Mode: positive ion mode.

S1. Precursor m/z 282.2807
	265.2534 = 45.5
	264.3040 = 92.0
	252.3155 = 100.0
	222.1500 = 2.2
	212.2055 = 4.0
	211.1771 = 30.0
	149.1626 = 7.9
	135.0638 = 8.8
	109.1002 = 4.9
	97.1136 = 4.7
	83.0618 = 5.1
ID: Best ion formula, uncertain: C18H36NO+. Much of the strong signal is not assigned to this ion. Observed at 508 s.

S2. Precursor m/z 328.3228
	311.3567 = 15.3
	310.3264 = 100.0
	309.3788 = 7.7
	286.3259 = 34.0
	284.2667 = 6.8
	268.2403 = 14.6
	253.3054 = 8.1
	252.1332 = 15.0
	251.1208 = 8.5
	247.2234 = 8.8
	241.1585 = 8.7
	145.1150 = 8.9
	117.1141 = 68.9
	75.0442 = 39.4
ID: Best ion formula, uncertain: C20H42NO2+. Much of the strong signal is not assigned to this ion. Observed at 509 s.

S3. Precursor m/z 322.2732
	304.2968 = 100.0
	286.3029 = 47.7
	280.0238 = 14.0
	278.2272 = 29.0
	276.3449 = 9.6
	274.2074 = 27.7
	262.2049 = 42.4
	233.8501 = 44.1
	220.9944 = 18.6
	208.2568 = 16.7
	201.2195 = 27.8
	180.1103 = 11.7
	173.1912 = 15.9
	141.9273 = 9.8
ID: The ion is C18H37NNaO2+. Another ion of the same compound would help confirm this. Much of the strong signal is not assigned to this ion. Observed at 511 s.

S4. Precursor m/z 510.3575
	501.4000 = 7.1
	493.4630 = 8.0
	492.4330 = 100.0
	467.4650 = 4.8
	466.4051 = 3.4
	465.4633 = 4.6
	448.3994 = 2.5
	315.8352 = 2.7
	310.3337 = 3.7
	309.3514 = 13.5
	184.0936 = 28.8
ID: Best ion formula, uncertain: C25H53NO7P+. Much of the strong signal is not assigned to this ion. Observed at 512 s.

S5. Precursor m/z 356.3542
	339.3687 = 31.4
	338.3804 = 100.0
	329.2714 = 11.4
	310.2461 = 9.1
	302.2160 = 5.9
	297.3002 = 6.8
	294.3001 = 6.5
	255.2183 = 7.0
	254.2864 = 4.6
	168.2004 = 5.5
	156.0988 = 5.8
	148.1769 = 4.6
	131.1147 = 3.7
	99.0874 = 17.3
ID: Best ion formula, uncertain: C22H46NO2+. Much of the strong signal is not assigned to this ion. Observed at 518 s.

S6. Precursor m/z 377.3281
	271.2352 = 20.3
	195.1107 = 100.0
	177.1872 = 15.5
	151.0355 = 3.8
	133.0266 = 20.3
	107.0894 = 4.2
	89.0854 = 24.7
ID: The ion is C21H45O5+. This scan alone may not settle the call. Much of the strong signal is not assigned to this ion. Observed at 520 s.

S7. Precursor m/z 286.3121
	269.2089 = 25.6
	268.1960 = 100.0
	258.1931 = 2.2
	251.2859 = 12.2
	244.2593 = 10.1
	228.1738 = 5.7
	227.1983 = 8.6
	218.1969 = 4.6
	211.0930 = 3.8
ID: Best ion formula, uncertain: C18H40NO+. This scan alone may not settle the call. Much of the strong signal is not assigned to this ion. Observed at 527 s.

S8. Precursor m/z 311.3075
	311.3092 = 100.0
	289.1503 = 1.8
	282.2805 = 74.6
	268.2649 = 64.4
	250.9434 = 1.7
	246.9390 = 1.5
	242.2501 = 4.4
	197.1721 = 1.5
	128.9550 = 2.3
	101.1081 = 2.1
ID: Candidate ion formulas, none certain: C19H39N2O+ (60% of fragment height). Top candidate: [M+H]+ of C19H38N2O. If C19H39N2O+: fragments: 282.2805 C18H36NO+, 268.2649 C17H34NO+. Observed at 527 s.

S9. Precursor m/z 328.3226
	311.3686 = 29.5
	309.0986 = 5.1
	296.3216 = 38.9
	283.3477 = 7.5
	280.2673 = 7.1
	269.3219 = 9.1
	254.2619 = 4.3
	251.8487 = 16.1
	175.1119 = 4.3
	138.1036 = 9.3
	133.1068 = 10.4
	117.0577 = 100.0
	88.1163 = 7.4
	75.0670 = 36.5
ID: Best ion formula, uncertain: C20H42NO2+. Observed at 529 s.

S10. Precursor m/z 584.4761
	341.9049 = 4.0
	245.0378 = 4.0
	237.1826 = 4.2
	229.9600 = 4.0
	189.8780 = 4.2
	185.9842 = 3.9
	177.1134 = 23.1 [C8H17O4+]
	133.0865 = 100.0 [C6H13O3+]
	120.8851 = 4.8
	111.1177 = 4.7 [C8H15+]
	99.1183 = 6.7 [C7H15+]
ID: [M+NH4]+ of C30H62O9; a weak lead is CCCCCCCCCCCCCCOCCOCCOCCOCCOCCOCCOCCOCCO or something close to it. Class: Organooxygen compounds. Observed at 529 s.
Candidates for C30H62O9 [M+NH4]+, with the chance of each: CCCCCCCCCCCCCCOCCOCCOCCOCCOCCOCCOCCOCCO (55%); other (45%)

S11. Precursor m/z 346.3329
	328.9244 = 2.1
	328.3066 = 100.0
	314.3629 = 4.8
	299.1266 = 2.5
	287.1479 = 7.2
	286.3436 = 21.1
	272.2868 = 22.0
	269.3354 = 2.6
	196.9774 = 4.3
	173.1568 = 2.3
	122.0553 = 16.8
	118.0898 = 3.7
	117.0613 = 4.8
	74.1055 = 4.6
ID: Best ion formula, uncertain: C20H44NO3+. Much of the strong signal is not assigned to this ion. Observed at 530 s.

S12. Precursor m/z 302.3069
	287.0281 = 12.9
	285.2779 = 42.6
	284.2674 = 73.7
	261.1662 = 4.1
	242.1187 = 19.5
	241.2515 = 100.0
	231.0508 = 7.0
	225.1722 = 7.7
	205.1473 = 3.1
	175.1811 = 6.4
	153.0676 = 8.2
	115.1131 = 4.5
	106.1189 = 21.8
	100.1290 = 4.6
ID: The ion is C18H40NO2+. Observed at 531 s.

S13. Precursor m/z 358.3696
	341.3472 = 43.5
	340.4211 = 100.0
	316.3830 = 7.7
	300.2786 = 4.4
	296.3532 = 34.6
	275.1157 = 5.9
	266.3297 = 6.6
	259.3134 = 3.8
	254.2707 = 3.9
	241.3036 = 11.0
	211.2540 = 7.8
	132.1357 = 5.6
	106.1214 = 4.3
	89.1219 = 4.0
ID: Best ion formula, uncertain: C22H48NO2+. Observed at 532 s.

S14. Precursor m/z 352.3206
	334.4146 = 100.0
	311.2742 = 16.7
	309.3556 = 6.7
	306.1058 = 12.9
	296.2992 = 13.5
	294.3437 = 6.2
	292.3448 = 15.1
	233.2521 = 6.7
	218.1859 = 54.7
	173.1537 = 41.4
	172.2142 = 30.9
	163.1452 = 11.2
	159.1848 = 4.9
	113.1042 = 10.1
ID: Best ion formula, uncertain: C20H43NNaO2+. Another ion of the same compound would help confirm this. Much of the strong signal is not assigned to this ion. Observed at 532 s.

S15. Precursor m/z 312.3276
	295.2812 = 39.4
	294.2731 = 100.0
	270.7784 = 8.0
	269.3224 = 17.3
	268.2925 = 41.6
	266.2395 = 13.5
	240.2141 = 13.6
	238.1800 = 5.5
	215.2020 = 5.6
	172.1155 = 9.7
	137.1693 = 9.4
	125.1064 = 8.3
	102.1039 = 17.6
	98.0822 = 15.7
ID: Best ion formula, uncertain: C20H42NO+. This scan alone may not settle the call. Much of the strong signal is not assigned to this ion. Observed at 537 s.

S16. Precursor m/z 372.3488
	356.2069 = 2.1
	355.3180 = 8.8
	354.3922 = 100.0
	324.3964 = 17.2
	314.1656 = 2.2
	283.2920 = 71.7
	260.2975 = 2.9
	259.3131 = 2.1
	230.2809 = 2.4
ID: Best ion formula, uncertain: C22H46NO3+. Much of the strong signal is not assigned to this ion. Observed at 541 s.

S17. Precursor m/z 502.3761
	467.3676 = 6.8
	416.4956 = 6.8
	398.9516 = 7.7
	360.2635 = 6.8
	359.2070 = 42.3 [C18H31O7+ (C9H21N lost)]
	291.2334 = 65.1
	273.2234 = 6.9 [C19H29O+]
	247.2076 = 46.5 [C17H27O+]
	209.1182 = 31.7 [C12H17O3+]
	204.9963 = 7.3
	177.1140 = 28.0
	165.0921 = 52.8 [C10H13O2+]
	133.0867 = 100.0
	121.0654 = 38.7 [C8H9O+]
ID: [M+NH4]+ of C27H48O7; a weak lead is CCCCCCCCCc1ccc(OCCOCCOCCOCCOCCOCCO)cc1 or something close to it. Class: Benzene and substituted derivatives. Observed at 544 s.
Candidates for C27H48O7 [M+NH4]+, with the chance of each: CCCCCCCCCc1ccc(OCCOCCOCCOCCOCCOCCO)cc1 (37%); CCCCCCC(C)(C)c1ccc(OCCOCCOCCOCCOCCOCCO)cc1 (29%); CCC(C)CCC(CC)c1ccc(OCCOCCOCCOCCOCCOCCO)cc1 (4%); other (30%)

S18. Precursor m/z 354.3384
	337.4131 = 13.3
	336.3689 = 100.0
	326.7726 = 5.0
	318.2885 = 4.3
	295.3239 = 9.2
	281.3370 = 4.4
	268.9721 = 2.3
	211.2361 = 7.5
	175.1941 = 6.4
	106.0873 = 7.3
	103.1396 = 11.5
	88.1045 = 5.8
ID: Best ion formula, uncertain: C22H44NO2+. Much of the strong signal is not assigned to this ion. Observed at 546 s.

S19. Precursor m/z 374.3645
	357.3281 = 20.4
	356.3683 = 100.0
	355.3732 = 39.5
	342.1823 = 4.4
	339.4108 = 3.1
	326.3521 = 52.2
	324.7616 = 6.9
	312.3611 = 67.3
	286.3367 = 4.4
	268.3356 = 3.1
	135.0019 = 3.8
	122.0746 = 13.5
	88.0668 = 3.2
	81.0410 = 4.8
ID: Best ion formula, uncertain: C22H48NO3+. Much of the strong signal is not assigned to this ion. Observed at 555 s.

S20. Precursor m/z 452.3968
	435.3715 = 8.5 [C24H51O6+ (NH3 lost)]
	382.3801 = 6.2
	381.3676 = 6.8
	302.1341 = 8.2
	298.3135 = 10.8
	280.3022 = 18.1
	239.1505 = 29.0 [C10H23O6+]
	207.1531 = 6.0
	195.1240 = 7.0 [C8H19O5+]
	177.1136 = 21.6
	151.0980 = 11.1 [C6H15O4+]
	133.0867 = 100.0
	117.0290 = 6.8
	97.1020 = 9.8 [C7H13+]
ID: [M+NH4]+ of C24H50O6; a weak lead is CCCCCCCCCCCCCCOCCOCCOCCOCCOCCO or something close to it. Class: Organooxygen compounds. Observed at 557 s.
Candidates for C24H50O6 [M+NH4]+, with the chance of each: CCCCCCCCCCCCCCOCCOCCOCCOCCOCCO (69%); other (31%)

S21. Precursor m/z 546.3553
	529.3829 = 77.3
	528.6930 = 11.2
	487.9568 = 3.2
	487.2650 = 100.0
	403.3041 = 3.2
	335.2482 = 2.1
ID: Best ion formula, uncertain: C26H54NNaO7P+. Observed at 559 s.

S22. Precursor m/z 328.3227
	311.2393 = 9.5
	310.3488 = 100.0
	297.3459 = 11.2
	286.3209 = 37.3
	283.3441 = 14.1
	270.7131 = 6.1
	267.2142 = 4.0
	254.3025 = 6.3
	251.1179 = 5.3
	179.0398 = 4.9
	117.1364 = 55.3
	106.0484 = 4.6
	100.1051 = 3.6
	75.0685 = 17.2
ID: Best ion formula, uncertain: C20H42NO2+. Much of the strong signal is not assigned to this ion. Observed at 561 s.

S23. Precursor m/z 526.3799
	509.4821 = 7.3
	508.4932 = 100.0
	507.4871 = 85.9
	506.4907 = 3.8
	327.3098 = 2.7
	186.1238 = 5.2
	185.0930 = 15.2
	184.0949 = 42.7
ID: Best ion formula, uncertain: C26H55NO7P+. The selected precursor is its M+2 isotope peak. Observed at 561 s.

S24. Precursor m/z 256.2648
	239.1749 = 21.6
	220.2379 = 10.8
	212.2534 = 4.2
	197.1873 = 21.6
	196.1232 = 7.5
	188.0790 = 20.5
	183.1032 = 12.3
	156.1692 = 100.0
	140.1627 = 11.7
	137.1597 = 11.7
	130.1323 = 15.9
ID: Best ion formula, uncertain: C16H34NO+. This scan alone may not settle the call. Much of the strong signal is not assigned to this ion. Observed at 565 s.

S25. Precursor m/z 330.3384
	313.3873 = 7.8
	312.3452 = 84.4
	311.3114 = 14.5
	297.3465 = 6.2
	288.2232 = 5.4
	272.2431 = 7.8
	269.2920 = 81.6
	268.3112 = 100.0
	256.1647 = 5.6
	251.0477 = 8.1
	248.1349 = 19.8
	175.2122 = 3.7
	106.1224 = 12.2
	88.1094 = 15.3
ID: Best ion formula, uncertain: C20H44NO2+. This scan alone may not settle the call. Much of the strong signal is not assigned to this ion. Observed at 566 s.

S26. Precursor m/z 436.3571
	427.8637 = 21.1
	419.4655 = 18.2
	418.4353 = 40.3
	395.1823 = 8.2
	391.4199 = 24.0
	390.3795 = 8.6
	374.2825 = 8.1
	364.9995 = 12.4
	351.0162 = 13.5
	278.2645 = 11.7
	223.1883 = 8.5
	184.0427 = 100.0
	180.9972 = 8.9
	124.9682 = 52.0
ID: Best ion formula, uncertain: C23H51NO4P+. This scan alone may not settle the call. Much of the strong signal is not assigned to this ion. Observed at 569 s.

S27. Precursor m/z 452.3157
	452.3154 = 19.7 [C22H47NO6P+ precursor]
	434.3048 = 20.1 [C22H45NO5P+ (H2O lost)]
	378.2778 = 14.0 [C19H41NO4P+ (C3H6O2 lost)]
	298.3116 = 38.8 [C19H40NO+ (C3H7O5P lost)]
	280.3009 = 100.0 [C19H38N+ (C3H9O6P lost)]
	142.0272 = 3.0
ID: Tentatively the lipid LPE O-17:1 (C22H46NO6P, [M+H]+). Observed at 569 s.

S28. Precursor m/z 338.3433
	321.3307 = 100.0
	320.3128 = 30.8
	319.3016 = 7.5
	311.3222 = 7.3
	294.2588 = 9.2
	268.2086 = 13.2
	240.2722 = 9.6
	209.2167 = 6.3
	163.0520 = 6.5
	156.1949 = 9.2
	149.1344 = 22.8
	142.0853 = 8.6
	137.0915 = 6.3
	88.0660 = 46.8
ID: Best ion formula, uncertain: C22H44NO+. This scan alone may not settle the call. Much of the strong signal is not assigned to this ion. Observed at 573 s.

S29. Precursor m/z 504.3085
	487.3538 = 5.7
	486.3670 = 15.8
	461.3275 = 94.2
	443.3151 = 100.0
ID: Best ion formula, uncertain: C23H48NNaO7P+. This scan alone may not settle the call. Much of the strong signal is not assigned to this ion. Observed at 573 s.

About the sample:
Sample origin: Homo sapiens
Acquired on: LTQ Orbitrap Velos
Sample: time: 48 h; treatment: viral protein orf8 plasmid; material: cells; strain: HEK293T
Study: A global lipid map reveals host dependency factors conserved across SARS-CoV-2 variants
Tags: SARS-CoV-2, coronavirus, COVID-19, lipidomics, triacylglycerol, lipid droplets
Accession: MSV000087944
